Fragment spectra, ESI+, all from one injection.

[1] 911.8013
911.8044 / 100.00 [C57H108NaO6+ (precursor)]; 627.5323 / 18.23 [C39H72NaO4+]; 605.5511 / 16.42 [C39H73O4+]; 607.5663 / 8.80 [C39H75O4+]; 629.5486 / 8.31; 606.5540 / 5.42; 628.5363 / 5.27; 608.5692 / 2.84; 630.5521 / 2.51; 655.5646 / 1.76 [C41H76NaO4+]; 633.5824 / 1.71 [C41H77O4+]; 95.0853 / 1.21 [C7H11+]; 265.2530 / 1.20 [C18H33O+]; 599.5013 / 1.09 [C37H68NaO4+]
What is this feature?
Ion C57H108NaO6+, likely [M+Na]+ of C57H108O6; structure open. Class: Glycerolipids. Elutes at 29.1 min.

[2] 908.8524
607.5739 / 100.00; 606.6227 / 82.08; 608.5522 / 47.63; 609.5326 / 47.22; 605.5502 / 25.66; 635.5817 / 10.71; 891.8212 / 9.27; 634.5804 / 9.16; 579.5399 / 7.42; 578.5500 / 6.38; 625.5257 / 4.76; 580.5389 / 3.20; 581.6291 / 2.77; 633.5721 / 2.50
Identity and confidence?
Ion formula probably C57H112NO6+. The selected precursor is its M+2 isotope peak. Elutes at 29.1 min.

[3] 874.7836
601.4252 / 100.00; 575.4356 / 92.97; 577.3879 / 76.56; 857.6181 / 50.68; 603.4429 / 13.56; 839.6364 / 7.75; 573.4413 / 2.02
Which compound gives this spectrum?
The ion is C55H104NO6+. This scan alone may not settle the call. Some main peaks are unassigned, so the spectrum may be mixed. Elutes at 29.2 min.

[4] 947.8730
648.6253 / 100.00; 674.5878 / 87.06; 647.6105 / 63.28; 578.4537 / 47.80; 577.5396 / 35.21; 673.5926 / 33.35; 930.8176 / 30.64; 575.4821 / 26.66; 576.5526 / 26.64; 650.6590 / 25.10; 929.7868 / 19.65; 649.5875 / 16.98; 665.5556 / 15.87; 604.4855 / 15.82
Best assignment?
Ion formula probably C59H115N2O6+. This scan alone may not settle the call. Elutes at 29.2 min.

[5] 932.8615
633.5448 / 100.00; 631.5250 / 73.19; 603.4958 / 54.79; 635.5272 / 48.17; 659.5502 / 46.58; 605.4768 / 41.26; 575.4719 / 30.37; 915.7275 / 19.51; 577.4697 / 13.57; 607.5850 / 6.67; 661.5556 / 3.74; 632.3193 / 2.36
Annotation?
Ion C59H114NO6+, likely [M+NH4]+ of C59H110O6; structure open. Some main peaks are unassigned, so the spectrum may be mixed. Elutes at 29.2 min.

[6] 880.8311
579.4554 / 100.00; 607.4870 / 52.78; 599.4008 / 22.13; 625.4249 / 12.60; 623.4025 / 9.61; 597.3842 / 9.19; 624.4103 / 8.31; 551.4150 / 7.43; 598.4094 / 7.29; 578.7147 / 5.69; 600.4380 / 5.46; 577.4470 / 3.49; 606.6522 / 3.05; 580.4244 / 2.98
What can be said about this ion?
Ion formula probably C55H110NO6+. Some main peaks are unassigned, so the spectrum may be mixed. Elutes at 29.2 min.

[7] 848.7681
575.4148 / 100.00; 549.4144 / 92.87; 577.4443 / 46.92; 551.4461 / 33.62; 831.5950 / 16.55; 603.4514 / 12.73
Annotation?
The ion is C53H102NO6+. This scan alone may not settle the call. Some main peaks are unassigned, so the spectrum may be mixed. Elutes at 29.3 min.

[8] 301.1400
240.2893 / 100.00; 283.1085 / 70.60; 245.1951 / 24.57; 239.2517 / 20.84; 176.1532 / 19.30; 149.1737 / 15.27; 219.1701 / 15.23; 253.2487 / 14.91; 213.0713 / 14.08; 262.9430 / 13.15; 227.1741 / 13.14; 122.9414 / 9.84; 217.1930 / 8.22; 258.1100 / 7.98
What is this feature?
Ion formula probably C16H22NaO4+. This scan alone may not settle the call. Elutes at 29.3 min.

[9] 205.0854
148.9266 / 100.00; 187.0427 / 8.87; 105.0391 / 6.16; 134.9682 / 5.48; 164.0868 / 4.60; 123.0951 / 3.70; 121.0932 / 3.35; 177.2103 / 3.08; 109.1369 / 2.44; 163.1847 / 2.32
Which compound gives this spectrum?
Ion formula probably C12H13O3+. This scan alone may not settle the call. Some main peaks are unassigned, so the spectrum may be mixed. Elutes at 29.4 min.

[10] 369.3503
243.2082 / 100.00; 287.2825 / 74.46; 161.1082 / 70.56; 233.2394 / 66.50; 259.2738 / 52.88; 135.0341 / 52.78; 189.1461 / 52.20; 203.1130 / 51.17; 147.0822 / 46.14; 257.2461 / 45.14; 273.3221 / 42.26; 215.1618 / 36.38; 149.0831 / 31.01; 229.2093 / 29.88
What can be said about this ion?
Ion formula probably C27H45+. This scan alone may not settle the call. Some main peaks are unassigned, so the spectrum may be mixed. Elutes at 29.4 min.

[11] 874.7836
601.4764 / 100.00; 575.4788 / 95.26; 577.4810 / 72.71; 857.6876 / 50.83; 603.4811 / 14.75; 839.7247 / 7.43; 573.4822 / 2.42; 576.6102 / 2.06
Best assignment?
The ion is C55H104NO6+. This scan alone may not settle the call. Some main peaks are unassigned, so the spectrum may be mixed. Elutes at 29.6 min.

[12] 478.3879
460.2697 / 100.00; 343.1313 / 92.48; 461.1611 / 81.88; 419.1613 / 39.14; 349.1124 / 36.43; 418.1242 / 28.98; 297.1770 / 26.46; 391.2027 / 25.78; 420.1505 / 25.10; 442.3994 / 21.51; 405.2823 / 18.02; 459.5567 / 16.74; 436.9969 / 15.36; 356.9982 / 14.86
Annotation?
Ion formula probably C29H52NO4+. This scan alone may not settle the call. Some main peaks are unassigned, so the spectrum may be mixed. Elutes at 29.7 min.

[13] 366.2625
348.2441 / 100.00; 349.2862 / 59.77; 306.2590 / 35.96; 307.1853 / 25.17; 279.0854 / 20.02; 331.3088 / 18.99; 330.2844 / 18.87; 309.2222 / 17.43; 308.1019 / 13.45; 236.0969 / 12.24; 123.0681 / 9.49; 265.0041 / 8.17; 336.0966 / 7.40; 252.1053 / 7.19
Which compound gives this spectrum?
Ion formula probably C21H36NO4+. Some main peaks are unassigned, so the spectrum may be mixed. Elutes at 29.7 min.

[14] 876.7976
577.4688 / 100.00 [C35H63NO5+•]; 603.4907 / 57.71; 859.6174 / 17.13; 579.4564 / 7.32; 576.6516 / 7.23; 602.5556 / 6.46; 575.4884 / 5.55; 578.4333 / 5.05; 605.5249 / 2.39
What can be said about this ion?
Ion formula probably C55H106NO6+. This scan alone may not settle the call. Elutes at 29.9 min.

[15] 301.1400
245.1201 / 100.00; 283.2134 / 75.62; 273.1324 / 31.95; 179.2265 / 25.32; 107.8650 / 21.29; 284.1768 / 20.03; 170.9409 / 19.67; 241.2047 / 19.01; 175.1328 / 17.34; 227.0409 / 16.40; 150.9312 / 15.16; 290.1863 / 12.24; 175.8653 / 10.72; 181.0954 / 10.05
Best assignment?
Ion formula probably C16H22NaO4+. This scan alone may not settle the call. Elutes at 30.0 min.

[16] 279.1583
149.0231 / 100.00 [C8H5O3+]
Identity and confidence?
Ion C16H23O4+, likely [M+H]+ of C16H22O4; structure open. Class: Benzene and substituted derivatives. Elutes at 30.0 min.
Structure candidates for C16H22O4 [M+H]+, most likely first: Dibutyl phthalate, CCCCOC(=O)c1ccccc1C(=O)OCCCC 0.27; Octyl hydrogen phthalate, CCCCCCCCOC(=O)c1ccccc1C(=O)O 0.06; Diisobutyl phthalate, CC(C)COC(=O)c1ccccc1C(=O)OCC(C)C 0.05; other 0.62

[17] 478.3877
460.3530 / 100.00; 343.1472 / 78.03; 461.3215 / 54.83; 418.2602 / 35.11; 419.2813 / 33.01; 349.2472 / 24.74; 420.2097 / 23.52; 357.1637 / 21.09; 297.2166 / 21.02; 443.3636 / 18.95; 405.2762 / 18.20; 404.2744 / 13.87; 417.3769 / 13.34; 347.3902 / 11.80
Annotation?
Ion formula probably C29H52NO4+. Some main peaks are unassigned, so the spectrum may be mixed. Elutes at 30.1 min.

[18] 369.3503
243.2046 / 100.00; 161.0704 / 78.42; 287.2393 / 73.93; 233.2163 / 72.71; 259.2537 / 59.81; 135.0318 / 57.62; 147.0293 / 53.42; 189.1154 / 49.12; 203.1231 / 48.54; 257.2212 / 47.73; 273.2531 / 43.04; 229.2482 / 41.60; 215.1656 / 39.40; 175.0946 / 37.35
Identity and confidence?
Ion formula probably C27H45+. This scan alone may not settle the call. Some main peaks are unassigned, so the spectrum may be mixed. Elutes at 30.2 min.

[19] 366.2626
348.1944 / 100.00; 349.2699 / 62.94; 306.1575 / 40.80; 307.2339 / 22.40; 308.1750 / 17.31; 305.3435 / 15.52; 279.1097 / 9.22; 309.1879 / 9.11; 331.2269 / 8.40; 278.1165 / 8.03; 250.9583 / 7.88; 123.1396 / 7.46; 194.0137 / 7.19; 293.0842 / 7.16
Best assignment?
Ion formula probably C21H36NO4+. Some main peaks are unassigned, so the spectrum may be mixed. Elutes at 30.4 min.

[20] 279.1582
149.0232 / 100.00 [C8H5O3+]; 279.1565 / 4.20 [C16H23O4+ (precursor)]
Identity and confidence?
Ion C16H23O4+, likely [M+H]+ of C16H22O4; structure open. Class: Benzene and substituted derivatives. This scan alone may not settle the call. Elutes at 30.5 min.
Structure candidates for C16H22O4 [M+H]+, most likely first: Dibutyl phthalate, CCCCOC(=O)c1ccccc1C(=O)OCCCC 0.25; Diisobutyl phthalate, CC(C)COC(=O)c1ccccc1C(=O)OCC(C)C 0.06; Octyl hydrogen phthalate, CCCCCCCCOC(=O)c1ccccc1C(=O)O 0.05; other 0.64

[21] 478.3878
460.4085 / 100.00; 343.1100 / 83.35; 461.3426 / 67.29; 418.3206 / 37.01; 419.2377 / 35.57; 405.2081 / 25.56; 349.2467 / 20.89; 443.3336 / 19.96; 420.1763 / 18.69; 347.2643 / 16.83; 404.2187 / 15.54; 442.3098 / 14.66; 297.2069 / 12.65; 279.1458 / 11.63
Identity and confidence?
Ion formula probably C29H52NO4+. This scan alone may not settle the call. Some main peaks are unassigned, so the spectrum may be mixed. Elutes at 30.9 min.

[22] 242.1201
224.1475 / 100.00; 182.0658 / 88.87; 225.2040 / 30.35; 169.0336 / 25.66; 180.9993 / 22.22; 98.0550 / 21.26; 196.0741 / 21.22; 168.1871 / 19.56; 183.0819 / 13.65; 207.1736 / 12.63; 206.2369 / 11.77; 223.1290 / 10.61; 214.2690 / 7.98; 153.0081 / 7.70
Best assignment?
Ion formula probably C12H20NO2S+. This scan alone may not settle the call. Some main peaks are unassigned, so the spectrum may be mixed. Elutes at 31.0 min.

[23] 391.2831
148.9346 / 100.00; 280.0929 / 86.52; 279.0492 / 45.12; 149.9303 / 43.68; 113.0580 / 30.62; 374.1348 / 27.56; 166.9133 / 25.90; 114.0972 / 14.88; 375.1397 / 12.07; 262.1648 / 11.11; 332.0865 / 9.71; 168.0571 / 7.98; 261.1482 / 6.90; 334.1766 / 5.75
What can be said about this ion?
Ion formula probably C24H39O4+. Some main peaks are unassigned, so the spectrum may be mixed. Elutes at 31.1 min.

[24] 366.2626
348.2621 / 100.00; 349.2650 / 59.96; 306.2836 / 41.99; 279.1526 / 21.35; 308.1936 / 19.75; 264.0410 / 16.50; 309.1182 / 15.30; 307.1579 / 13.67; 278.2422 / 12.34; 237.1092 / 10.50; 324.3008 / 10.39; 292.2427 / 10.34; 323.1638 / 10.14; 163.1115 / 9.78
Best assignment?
Ion formula probably C21H36NO4+. Some main peaks are unassigned, so the spectrum may be mixed. Elutes at 31.2 min.

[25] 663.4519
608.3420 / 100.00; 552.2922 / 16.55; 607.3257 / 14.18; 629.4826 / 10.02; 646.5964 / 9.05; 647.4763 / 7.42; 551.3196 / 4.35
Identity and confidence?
The ion is C42H64O4P+. This scan alone may not settle the call. Some main peaks are unassigned, so the spectrum may be mixed. Elutes at 31.3 min.

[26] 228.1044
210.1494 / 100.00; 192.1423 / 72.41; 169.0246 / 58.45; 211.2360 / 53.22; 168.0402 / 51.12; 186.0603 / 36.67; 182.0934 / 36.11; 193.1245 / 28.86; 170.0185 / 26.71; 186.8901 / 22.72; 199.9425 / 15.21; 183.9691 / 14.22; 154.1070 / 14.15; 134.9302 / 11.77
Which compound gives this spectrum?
Not annotated. Elutes at 31.5 min.

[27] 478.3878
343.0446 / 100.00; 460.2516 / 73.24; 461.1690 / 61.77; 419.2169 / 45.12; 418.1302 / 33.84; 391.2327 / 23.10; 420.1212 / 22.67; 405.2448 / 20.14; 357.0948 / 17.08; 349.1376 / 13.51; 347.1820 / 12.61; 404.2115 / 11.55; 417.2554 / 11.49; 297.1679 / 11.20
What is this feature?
Ion formula probably C29H52NO4+. Some main peaks are unassigned, so the spectrum may be mixed. Elutes at 31.6 min.

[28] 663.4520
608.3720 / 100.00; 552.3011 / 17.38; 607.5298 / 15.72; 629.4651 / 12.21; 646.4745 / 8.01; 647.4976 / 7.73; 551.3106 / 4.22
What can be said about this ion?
The ion is C42H64O4P+. This scan alone may not settle the call. Some main peaks are unassigned, so the spectrum may be mixed. Elutes at 31.7 min.

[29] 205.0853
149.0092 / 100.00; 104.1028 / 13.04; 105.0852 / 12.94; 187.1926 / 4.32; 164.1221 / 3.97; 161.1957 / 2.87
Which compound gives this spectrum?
Ion formula probably C12H13O3+. This scan alone may not settle the call. Some main peaks are unassigned, so the spectrum may be mixed. Elutes at 31.8 min.

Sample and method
Source: Homo sapiens
Instrument: LTQ Velos ETD
Study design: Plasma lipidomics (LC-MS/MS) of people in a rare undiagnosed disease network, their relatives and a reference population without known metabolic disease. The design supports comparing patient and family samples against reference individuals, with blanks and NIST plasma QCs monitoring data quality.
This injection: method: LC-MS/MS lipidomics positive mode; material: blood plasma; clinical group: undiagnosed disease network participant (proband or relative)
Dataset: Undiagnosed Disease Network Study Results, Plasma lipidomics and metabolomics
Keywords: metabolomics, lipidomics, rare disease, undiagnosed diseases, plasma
